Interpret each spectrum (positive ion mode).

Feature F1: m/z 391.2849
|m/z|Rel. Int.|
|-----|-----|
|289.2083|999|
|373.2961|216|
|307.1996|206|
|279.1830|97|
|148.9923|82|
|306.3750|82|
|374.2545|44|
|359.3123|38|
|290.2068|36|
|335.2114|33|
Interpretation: Tentative composition C24H39O4+. A better scan would help confirm this. Some main peaks are unassigned, so the spectrum may be mixed. RT = 587 s

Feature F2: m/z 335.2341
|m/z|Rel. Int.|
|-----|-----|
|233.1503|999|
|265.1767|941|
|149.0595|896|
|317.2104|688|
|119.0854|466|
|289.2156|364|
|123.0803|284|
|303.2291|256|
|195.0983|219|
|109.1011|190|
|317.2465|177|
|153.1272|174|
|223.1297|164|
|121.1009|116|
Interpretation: Low-mass fragments fit 121.1009 C9H13+, 119.0854 C9H11+, 109.1011 C8H13+. RT = 692 s

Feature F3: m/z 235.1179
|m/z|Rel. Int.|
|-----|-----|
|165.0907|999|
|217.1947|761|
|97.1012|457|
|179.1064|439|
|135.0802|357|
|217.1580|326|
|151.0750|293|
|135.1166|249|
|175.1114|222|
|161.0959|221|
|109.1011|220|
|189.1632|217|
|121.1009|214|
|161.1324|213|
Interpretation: Low-mass fragments fit 97.1012 C7H13+. RT = 693 s

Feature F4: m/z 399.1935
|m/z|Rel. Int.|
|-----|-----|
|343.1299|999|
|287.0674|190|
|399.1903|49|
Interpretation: Formula candidates: C25H28NaO3+, score 0.09. Losses from the precursor: C4H8 to 343.1299. RT = 719 s

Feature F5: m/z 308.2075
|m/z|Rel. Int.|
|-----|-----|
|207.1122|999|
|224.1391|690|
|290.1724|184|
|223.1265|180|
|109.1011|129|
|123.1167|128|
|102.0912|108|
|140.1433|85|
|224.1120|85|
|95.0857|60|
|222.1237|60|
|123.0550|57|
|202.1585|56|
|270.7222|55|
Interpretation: Low-mass fragments fit 140.1433 C9H18N+, 95.0857 C7H11+. RT = 723 s

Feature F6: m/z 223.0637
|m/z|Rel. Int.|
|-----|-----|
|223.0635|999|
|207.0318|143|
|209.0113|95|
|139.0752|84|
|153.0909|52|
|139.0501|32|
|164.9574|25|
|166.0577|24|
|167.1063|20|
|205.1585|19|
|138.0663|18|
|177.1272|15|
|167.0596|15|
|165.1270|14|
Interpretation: Unknown. RT = 729 s

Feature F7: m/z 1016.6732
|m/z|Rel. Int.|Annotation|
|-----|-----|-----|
|233.1896|999|C16H25O+|
|133.0857|835|C6H13O3+|
|277.2158|653|C18H29O2+|
|121.0647|458|C8H9O+|
|147.0802|404|C10H11O+|
|149.0963|195|C10H13O+|
|165.0908|165|C10H13O2+|
|177.1265|158|C12H17O+|
|177.1120|110|C8H17O4+|
|163.1105|80||
|117.0904|71|C6H13O2+|
|135.0816|65||
|259.2036|64||
|119.0840|56||
Interpretation: Ion C50H98NO19+, likely [M+NH4]+ of C50H94O19; structure open. RT = 730 s.
Structure candidates for C50H94O19 [M+NH4]+, most likely first: CC(C)(C)CC(C)(C)c1ccc(OCCOCCOCCOCCOCCOCCOCCOCCOCCOCCOCCOCCOCCOCCOCCOCCOCCOCCO)cc1 15% | CCCCCCCCc1ccc(OCCOCCOCCOCCOCCOCCOCCOCCOCCOCCOCCOCCOCCOCCOCCOCCOCCOCCO)cc1 15% | other 70%

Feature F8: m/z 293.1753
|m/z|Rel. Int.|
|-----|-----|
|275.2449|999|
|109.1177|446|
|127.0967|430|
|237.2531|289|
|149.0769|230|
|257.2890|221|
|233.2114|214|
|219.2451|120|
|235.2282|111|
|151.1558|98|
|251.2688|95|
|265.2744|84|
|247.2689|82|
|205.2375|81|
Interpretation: The ion is C17H25O4+. A better scan would help confirm this. Some main peaks are unassigned, so the spectrum may be mixed. RT = 740 s

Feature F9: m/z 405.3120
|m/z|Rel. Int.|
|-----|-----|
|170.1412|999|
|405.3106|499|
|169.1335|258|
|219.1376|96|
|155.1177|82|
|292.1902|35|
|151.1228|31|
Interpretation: Formula candidates: C24H41N2O3+, score 0.74. Top candidate: [M+H]+ of C24H40N2O3. Assuming C24H41N2O3+: fragment formulas: 219.1376 C14H19O2+, 169.1335 C9H17N2O+, 155.1177 C8H15N2O+. RT = 803 s

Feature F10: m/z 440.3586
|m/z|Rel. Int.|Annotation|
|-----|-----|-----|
|133.0858|999|C6H13O3+|
|177.1118|289|C8H17O4+|
|283.1748|163|C12H27O7+|
|229.2157|106|C14H29O2+|
|423.3311|97|C22H47O7+ (NH3 lost)|
|117.0909|58|C6H13O2+|
|239.1484|52|C10H23O6+|
|141.1636|49|C10H21+|
|195.1226|48|C8H19O5+|
|185.1898|38||
|99.1167|31||
Interpretation: [M+NH4]+ of C22H46O7; a weak lead is CCCCCCCCCCOCCOCCOCCOCCOCCOCCO or something close to it. Likely class: Organooxygen compounds. RT = 850 s.
Structure candidates for C22H46O7 [M+NH4]+, most likely first: CCCCCCCCCCOCCOCCOCCOCCOCCOCCO 40% | CC(C)CCCCCCCOCCOCCOCCOCCOCCOCCO 5% | other 55%

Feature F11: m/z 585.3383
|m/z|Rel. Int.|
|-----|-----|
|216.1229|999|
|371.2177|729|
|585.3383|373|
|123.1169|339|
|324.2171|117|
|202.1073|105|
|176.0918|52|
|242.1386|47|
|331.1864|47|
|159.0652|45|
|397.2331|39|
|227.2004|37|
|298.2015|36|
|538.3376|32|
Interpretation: Formula candidates: C29H49N2O10+, score 0.09. Low-mass fragments fit 123.1169 C9H15+. RT = 854 s

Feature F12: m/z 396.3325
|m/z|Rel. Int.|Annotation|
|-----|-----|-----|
|133.0857|999|C6H13O3+|
|177.1115|150|C8H17O4+|
|149.0592|144||
|239.1490|123|C10H23O6+|
|123.1166|87|C9H15+|
|195.1227|73|C8H19O5+|
|150.0628|71||
|109.1017|65|C8H13+|
|340.1743|61||
|123.0807|55|C8H11O+|
|97.1012|54|C7H13+|
|326.1618|52||
|121.1008|43|C9H13+|
|95.0856|40|C7H11+|
Interpretation: Ion C20H46NO6+, likely [M+NH4]+ of C20H42O6; structure open. Likely class: Organooxygen compounds. A better scan would help confirm this. RT = 864 s.
Structure candidates for C20H42O6 [M+NH4]+, most likely first: 2-[2-[2-[2-(2-decoxyethoxy)ethoxy]ethoxy]ethoxy]ethanol, CCCCCCCCCCOCCOCCOCCOCCOCCO 42% | CCCCCC(C)CCCOCCOCCOCCOCCOCCO 4% | CCCCCCC(C)CCOCCOCCOCCOCCOCCO 4% | CC(C)CCCCCCCOCCOCCOCCOCCOCCO 4% | CCCCCCCC(C)COCCOCCOCCOCCOCCO 3% | other 43%

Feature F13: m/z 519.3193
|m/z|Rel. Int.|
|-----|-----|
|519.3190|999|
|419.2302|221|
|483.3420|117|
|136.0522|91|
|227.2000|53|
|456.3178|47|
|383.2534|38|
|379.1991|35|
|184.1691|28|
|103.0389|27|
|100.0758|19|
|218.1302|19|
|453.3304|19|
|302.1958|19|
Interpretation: Losses from the precursor: HCl to 483.3420. Low-mass fragments fit 103.0389 C4H7O3+. RT = 865 s

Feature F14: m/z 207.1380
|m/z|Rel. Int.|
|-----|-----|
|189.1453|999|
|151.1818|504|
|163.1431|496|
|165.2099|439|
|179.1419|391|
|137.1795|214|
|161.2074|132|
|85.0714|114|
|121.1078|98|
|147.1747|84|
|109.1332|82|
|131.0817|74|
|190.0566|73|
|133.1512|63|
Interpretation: The ion is C13H19O2+. A better scan would help confirm this. Some main peaks are unassigned, so the spectrum may be mixed. RT = 896 s

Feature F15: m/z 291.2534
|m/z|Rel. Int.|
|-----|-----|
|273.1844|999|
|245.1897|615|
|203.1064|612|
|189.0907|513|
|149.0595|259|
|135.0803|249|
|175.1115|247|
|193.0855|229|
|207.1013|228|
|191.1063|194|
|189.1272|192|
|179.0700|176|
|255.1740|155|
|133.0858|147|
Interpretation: No annotation. RT = 896 s

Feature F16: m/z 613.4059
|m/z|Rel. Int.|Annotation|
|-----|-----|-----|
|116.1070|999|C6H14NO+|
|613.4057|583|C32H57N2O9+ precursor|
|298.2012|209|C16H28NO4+|
|216.1228|151|C10H18NO4+|
|123.1168|145|C9H15+|
|399.2851|103|C21H39N2O5+|
|142.1225|61|C8H16NO+|
|198.1851|56|C12H24NO+|
|166.1589|38||
|538.3370|32||
Interpretation: Ion C32H57N2O9+, likely [M+H]+ of C32H56N2O9; structure open. RT = 903 s

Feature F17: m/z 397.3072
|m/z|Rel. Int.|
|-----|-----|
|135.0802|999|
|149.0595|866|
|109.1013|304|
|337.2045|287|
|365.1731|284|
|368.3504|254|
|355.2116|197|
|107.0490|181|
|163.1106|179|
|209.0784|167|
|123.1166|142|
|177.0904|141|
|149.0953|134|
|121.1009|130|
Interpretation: Low-mass fragments fit 123.1166 C9H15+, 121.1009 C9H13+, 109.1013 C8H13+. RT = 925 s

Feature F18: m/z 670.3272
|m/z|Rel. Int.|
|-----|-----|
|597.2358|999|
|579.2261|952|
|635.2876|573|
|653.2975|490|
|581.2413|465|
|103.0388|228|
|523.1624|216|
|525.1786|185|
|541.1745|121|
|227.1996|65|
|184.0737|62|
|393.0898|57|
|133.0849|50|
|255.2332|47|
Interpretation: Losses from the precursor: NH3 to 653.2975, H2O + NH3 to 635.2876. Low-mass fragments fit 103.0388 C4H7O3+. RT = 968 s

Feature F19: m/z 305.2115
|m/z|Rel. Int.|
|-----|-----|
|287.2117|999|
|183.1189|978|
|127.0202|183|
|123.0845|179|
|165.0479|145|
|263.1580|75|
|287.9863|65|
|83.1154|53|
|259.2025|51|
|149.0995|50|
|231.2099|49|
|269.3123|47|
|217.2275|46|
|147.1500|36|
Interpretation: The ion is C19H29O3+. A better scan would help confirm this. Some main peaks are unassigned, so the spectrum may be mixed. RT = 973 s

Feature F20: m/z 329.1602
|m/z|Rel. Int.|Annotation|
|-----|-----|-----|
|187.1114|999|C13H15O+|
|268.2630|344||
|269.1894|273||
|98.9842|241||
|227.1422|78||
|149.0592|41|C9H9O2+|
|174.9919|39||
|191.1059|38||
|311.2003|34||
Interpretation: Tentative composition C16H25O7+. The call may need more than this one scan. RT = 994 s

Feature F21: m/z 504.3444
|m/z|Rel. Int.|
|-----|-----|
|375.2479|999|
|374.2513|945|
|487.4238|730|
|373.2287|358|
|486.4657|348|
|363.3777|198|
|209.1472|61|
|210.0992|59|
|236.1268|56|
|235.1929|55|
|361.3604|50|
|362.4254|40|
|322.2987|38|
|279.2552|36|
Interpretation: Tentative composition C26H48NO8+. The selected precursor is its M+2 isotope peak. RT = 996 s

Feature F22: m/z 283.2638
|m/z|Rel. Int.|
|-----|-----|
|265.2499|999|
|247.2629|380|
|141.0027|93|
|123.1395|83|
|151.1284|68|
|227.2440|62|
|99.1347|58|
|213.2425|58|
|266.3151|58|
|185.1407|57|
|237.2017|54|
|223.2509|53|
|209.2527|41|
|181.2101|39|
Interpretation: The ion is C18H35O2+. A better scan would help confirm this. RT = 997 s

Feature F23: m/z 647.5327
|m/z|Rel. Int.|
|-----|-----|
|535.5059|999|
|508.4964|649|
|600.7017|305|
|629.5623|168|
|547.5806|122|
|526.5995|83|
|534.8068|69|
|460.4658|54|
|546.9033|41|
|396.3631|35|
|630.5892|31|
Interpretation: Reads as inorganic or metal-containing ion. RT = 1014 s

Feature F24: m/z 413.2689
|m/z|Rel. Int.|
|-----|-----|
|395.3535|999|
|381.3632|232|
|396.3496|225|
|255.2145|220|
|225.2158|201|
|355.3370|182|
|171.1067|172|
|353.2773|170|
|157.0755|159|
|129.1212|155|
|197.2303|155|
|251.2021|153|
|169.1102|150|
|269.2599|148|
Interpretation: The ion is C26H37O4+. A better scan would help confirm this. Some main peaks are unassigned, so the spectrum may be mixed. RT = 1016 s

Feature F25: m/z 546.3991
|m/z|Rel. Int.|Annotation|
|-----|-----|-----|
|133.0858|999||
|103.0389|753|C4H7O3+|
|291.2314|656|C19H31O2+|
|165.0907|534|C10H13O2+|
|403.2319|330|C20H35O8+|
|121.0646|318|C8H9O+|
|177.1117|305||
|247.2051|292|C17H27O+|
|209.1167|283|C12H17O3+|
|277.2159|179|C18H29O2+|
|529.3737|152|C29H53O8+ (NH3 lost)|
|147.0802|117|C10H11O+|
|335.2574|109||
|149.0957|87|C10H13O+|
Interpretation: [M+NH4]+ of C29H52O8; a weak lead is CCCCCCCCCc1ccc(OCCOCCOCCOCCOCCOCCOCCO)cc1 or something close to it. RT = 1021 s.
Structure candidates for C29H52O8 [M+NH4]+, most likely first: CCCCCCCCCc1ccc(OCCOCCOCCOCCOCCOCCOCCO)cc1 13% | CCCCCCC(C)(C)c1ccc(OCCOCCOCCOCCOCCOCCOCCO)cc1 13% | other 74%

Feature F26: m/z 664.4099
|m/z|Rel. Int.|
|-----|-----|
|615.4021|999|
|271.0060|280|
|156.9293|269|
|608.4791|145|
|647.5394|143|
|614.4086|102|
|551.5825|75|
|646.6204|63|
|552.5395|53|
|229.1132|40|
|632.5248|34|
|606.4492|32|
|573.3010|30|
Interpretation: Formula candidates: C33H64NO8P2+, score 0.09. RT = 1034 s

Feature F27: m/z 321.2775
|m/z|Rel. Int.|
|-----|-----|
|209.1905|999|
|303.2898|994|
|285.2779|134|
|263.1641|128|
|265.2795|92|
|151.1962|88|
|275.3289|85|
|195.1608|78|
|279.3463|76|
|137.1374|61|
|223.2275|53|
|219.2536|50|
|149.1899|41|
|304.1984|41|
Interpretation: Tentative composition C21H37O2+. RT = 1052 s

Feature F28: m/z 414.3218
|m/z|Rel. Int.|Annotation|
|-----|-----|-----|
|103.0390|999|C4H7O3+|
|121.0647|373|C8H9O+|
|165.0908|267|C10H13O2+|
|209.1169|182|C12H17O3+|
|271.1535|163|C14H23O5+|
|285.1329|116||
|200.1643|97|C11H22NO2+|
|342.2430|80||
|344.9767|80||
|246.1853|72||
|133.0859|57||
|233.1911|54||
|277.2145|41||
|160.0963|40|C7H14NO3+|
Interpretation: Tentative composition C23H44NO5+. RT = 1070 s

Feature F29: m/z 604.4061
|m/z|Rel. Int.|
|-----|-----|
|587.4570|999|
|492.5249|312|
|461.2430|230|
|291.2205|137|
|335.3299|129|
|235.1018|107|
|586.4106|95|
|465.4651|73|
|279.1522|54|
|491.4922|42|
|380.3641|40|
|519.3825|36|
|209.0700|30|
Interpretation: Tentative composition C31H58NO10+. A better scan would help confirm this. Some main peaks are unassigned, so the spectrum may be mixed. RT = 1099 s

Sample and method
Sample origin: Homo sapiens
Mass spectrometer: LTQ Orbitrap Velos
Study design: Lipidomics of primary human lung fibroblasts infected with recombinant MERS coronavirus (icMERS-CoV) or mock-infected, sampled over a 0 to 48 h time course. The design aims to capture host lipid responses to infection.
Sample metadata: material: primary lung fibroblasts; time: 36 h; method: lipidomics LC-MS/MS, HSST3 column, positive mode; treatment: mock infection (control)
Study: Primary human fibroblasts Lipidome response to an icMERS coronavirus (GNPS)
